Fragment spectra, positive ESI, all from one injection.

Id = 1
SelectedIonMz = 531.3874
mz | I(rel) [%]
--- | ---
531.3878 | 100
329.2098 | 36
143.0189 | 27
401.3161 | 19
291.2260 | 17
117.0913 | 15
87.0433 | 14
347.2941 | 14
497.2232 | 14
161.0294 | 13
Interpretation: Low-mass fragments fit 117.0913 C6H13O2+, 87.0433 C4H7O2+. No confident formula. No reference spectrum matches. Eluted at 8.0 min.

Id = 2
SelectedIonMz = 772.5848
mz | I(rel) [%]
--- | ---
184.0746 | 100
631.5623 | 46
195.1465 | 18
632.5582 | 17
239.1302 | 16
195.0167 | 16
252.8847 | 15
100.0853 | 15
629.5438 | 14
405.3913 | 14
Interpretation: Best ion formula, uncertain: C43H83NO8P+. Eluted at 9.2 min.

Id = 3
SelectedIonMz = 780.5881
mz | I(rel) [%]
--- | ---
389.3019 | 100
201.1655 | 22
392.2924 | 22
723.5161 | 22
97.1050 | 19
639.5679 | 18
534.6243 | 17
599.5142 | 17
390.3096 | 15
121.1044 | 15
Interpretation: Best ion formula, uncertain: C45H83NO7P+. Eluted at 13.3 min.

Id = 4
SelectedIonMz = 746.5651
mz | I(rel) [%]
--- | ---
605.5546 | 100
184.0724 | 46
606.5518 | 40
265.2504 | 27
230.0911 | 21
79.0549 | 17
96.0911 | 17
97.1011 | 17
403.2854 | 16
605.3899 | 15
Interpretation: Best ion formula, uncertain: C41H81NO8P+. Eluted at 8.7 min.

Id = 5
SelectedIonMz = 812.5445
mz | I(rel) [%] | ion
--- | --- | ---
184.0739 | 100 | C5H15NO4P+
629.4661 | 19 | 
629.5484 | 13 | C41H73O4+
812.5463 | 12 | precursor
146.9803 | 10 | C3HNO6+•
754.5206 | 10 | 
55.0133 | 9 | 
207.9992 | 8 | 
295.2283 | 8 | C18H31O3+
538.3929 | 8 | 
Interpretation: Tentatively the lipid PC 36:5;O2 (C44H78NO10P, [M+H]+). (p = 0.65). Eluted at 9.1 min.

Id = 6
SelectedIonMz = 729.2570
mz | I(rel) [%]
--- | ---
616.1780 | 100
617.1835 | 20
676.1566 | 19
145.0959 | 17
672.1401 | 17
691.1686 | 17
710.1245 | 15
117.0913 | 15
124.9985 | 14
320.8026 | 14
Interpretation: Low-mass fragments fit 117.0913 C6H13O2+. No confident formula. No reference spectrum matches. Eluted at 6.5 min.

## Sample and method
Organism or sample type: Mus musculus
Acquired on: maXis
Method: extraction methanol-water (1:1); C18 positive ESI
Health: healthy
Genotype: specific pathogen free
Extract: methanol-water (1:1)
Sex: female
Dataset: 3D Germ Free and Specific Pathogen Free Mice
Keywords: mouse
